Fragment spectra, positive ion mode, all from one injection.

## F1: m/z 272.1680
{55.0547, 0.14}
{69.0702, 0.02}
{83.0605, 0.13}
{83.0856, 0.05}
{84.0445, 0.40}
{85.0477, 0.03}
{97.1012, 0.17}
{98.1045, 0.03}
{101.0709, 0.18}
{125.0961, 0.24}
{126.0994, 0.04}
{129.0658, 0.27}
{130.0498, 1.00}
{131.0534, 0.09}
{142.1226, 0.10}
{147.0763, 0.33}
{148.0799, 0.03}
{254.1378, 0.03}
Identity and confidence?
Best ion formula, uncertain: C13H23N2O4+. What was isolated is the M+1 isotope of that ion. Confidence 0.51. RT 3.2 min.

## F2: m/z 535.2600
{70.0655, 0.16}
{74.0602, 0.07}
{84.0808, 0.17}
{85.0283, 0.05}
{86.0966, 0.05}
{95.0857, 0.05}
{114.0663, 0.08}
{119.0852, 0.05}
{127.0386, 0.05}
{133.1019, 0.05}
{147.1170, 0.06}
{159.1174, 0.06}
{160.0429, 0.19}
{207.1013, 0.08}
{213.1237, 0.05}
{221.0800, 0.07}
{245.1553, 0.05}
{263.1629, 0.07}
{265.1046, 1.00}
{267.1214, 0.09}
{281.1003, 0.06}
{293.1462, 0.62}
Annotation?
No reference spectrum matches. No confident formula. Small ions: 159.1174 C12H15+, 147.1170 C11H15+, 119.0852 C9H11+, 95.0857 C7H11+, 85.0283 C4H5O2+, 84.0808 C5H10N+, 74.0602 C3H8NO+, 70.0655 C4H8N+. Often a marker: 84.0808 (lysine or pipecolate immonium), 70.0655 (proline immonium); isomers are possible. RT 3.2 min.

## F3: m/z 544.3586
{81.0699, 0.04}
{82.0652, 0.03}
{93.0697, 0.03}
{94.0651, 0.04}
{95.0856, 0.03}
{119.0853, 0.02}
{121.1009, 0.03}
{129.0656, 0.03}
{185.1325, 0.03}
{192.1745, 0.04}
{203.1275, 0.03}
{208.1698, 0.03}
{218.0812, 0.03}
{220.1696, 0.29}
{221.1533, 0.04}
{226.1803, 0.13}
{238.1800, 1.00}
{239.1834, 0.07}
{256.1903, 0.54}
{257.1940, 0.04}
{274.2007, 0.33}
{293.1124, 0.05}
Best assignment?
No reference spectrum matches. Ranked ion formulas (unconfirmed): C27H50N3O8+ 0.36. RT 3.2 min.

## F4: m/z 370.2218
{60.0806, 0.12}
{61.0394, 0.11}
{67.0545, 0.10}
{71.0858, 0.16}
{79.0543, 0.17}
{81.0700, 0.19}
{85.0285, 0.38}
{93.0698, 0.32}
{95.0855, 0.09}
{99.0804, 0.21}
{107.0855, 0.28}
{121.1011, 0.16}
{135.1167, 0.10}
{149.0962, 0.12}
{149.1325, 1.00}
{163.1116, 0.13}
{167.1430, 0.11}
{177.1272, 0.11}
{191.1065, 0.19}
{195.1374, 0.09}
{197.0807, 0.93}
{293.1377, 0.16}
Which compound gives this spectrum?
C19H32NO6+; most likely C19H31NO6 as [M+H]+. No structure assigned. Class: Fatty Acyls. Confidence 0.80. RT 3.3 min.
Peak assignments: m/z 293.1377 C16H21O5+ (C3H11NO lost) | m/z 197.0807 C10H13O4+ | m/z 195.1374 C12H19O2+ | m/z 191.1065 C12H15O2+ | m/z 177.1272 C12H17O+ | m/z 167.1430 C11H19O+ | m/z 163.1116 C11H15O+ | m/z 149.1325 C11H17+ | m/z 149.0962 C10H13O+ | m/z 135.1167 C10H15+ | m/z 121.1011 C9H13+ | m/z 107.0855 C8H11+ | m/z 99.0804 C6H11O+ | m/z 95.0855 C7H11+ | m/z 93.0698 C7H9+ | m/z 85.0285 C4H5O2+ | m/z 81.0700 C6H9+ | m/z 79.0543 C6H7+ | m/z 71.0858 C5H11+ | m/z 67.0545 C5H7+ | m/z 60.0806 C3H10N+

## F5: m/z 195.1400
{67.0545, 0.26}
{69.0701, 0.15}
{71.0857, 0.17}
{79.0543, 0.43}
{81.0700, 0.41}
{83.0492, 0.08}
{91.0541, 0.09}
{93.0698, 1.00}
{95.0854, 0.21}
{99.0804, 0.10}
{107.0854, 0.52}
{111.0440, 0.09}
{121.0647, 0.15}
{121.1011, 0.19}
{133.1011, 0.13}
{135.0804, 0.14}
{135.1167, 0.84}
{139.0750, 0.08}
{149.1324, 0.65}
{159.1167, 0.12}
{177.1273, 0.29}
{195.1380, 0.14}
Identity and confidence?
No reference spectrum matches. No confident formula. Small ions: 83.0492 C5H7O+, 81.0700 C6H9+, 79.0543 C6H7+, 71.0857 C5H11+, 69.0701 C5H9+, 67.0545 C5H7+. RT 3.3 min.

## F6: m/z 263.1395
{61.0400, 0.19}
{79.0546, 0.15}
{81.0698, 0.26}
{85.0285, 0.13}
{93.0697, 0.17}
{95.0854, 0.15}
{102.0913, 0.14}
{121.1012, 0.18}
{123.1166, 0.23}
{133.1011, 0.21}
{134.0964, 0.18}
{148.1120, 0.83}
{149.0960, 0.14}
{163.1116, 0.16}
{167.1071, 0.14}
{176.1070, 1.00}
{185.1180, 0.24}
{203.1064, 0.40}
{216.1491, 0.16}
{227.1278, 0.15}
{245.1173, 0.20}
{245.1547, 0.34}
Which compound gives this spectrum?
Best ion formula, uncertain: C14H19N2O3+. The call may need more than this one scan. Confidence 0.64. RT 3.3 min.
Peak assignments: m/z 203.1064 C13H15O2+ (CH4N2O lost) | m/z 185.1180 C10H17O3+ (C4H2N2 lost) | m/z 176.1070 C11H14NO+ (C3H5NO2 lost) | m/z 167.1071 C10H15O2+ (C4H4N2O lost) | m/z 163.1116 C11H15O+ | m/z 149.0960 C10H13O+ | m/z 148.1120 C10H14N+ | m/z 134.0964 C9H12N+ | m/z 133.1011 C10H13+ | m/z 123.1166 C9H15+ | m/z 121.1012 C9H13+ | m/z 102.0913 C5H12NO+ | m/z 95.0854 C7H11+ | m/z 93.0697 C7H9+ | m/z 85.0285 C4H5O2+ | m/z 81.0698 C6H9+ | m/z 79.0546 C6H7+

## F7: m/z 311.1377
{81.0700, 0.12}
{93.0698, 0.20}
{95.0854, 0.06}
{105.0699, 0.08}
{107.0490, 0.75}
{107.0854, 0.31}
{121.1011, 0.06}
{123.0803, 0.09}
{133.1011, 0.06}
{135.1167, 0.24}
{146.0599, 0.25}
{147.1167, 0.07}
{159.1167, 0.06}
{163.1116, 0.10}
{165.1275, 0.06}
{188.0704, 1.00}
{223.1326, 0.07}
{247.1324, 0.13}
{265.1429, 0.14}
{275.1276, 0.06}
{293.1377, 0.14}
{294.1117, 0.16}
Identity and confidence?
[M+H]+ of C18H18N2O3; a weak lead is O=C(O)C(Cc1c[nH]c2ccccc12)NCc1ccc(O)cc1 or something close to it. Confidence 0.51. RT 3.2 min.
Peak assignments: m/z 294.1117 C18H16NO3+ (NH3 lost) | m/z 188.0704 C11H10NO2+ | m/z 163.1116 C11H15O+ | m/z 159.1167 C12H15+ | m/z 147.1167 C11H15+ | m/z 146.0599 C9H8NO+ | m/z 135.1167 C10H15+ | m/z 133.1011 C10H13+ | m/z 123.0803 C8H11O+ | m/z 121.1011 C9H13+ | m/z 107.0854 C8H11+ | m/z 107.0490 C7H7O+ | m/z 105.0699 C8H9+ | m/z 95.0854 C7H11+ | m/z 93.0698 C7H9+ | m/z 81.0700 C6H9+
Candidates for C18H18N2O3 [M+H]+, with the chance of each: O=C(O)C(Cc1c[nH]c2ccccc12)NCc1ccc(O)cc1, p=0.32 | cyclo(L-Tyr-Phe), O=C1NC(Cc2ccc(O)cc2)C(=O)NC1Cc1ccccc1, p=0.06 | none of these, p=0.62

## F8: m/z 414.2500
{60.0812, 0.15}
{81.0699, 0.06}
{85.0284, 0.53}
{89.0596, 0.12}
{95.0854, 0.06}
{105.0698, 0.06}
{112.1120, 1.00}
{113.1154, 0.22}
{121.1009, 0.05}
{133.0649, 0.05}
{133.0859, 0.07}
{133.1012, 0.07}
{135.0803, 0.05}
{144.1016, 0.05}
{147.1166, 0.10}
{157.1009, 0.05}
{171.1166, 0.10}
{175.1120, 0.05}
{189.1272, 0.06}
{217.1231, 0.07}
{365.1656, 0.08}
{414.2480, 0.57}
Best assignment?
Best ion formula, uncertain: C21H36NO7+. This scan alone may not settle the call. Confidence 0.81. RT 3.4 min.
Peak assignments: m/z 414.2480 C21H36NO7+ precursor | m/z 217.1231 C14H17O2+ | m/z 189.1272 C13H17O+ | m/z 175.1120 C12H15O+ | m/z 171.1166 C13H15+ | m/z 157.1009 C12H13+ | m/z 147.1166 C11H15+ | m/z 144.1016 C7H14NO2+ | m/z 135.0803 C9H11O+ | m/z 133.1012 C10H13+ | m/z 133.0859 C6H13O3+ | m/z 133.0649 C9H9O+ | m/z 121.1009 C9H13+ | m/z 112.1120 C7H14N+ | m/z 105.0698 C8H9+ | m/z 95.0854 C7H11+ | m/z 89.0596 C4H9O2+ | m/z 85.0284 C4H5O2+ | m/z 81.0699 C6H9+ | m/z 60.0812 C3H10N+

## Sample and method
Organism: Homo sapiens
Acquired on: Q Exactive
Study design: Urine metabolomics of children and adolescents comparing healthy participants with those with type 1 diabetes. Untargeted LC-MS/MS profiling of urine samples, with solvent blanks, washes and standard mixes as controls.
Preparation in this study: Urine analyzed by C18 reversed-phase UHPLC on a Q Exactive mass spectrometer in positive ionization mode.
Material: urine
Clinical group: healthy
Method: C18 RP-UHPLC positive mode, Q Exactive
Dataset: SEED Grants - - Urine
Keywords: GNPS, Urine, SEED Grants, Metabolomics
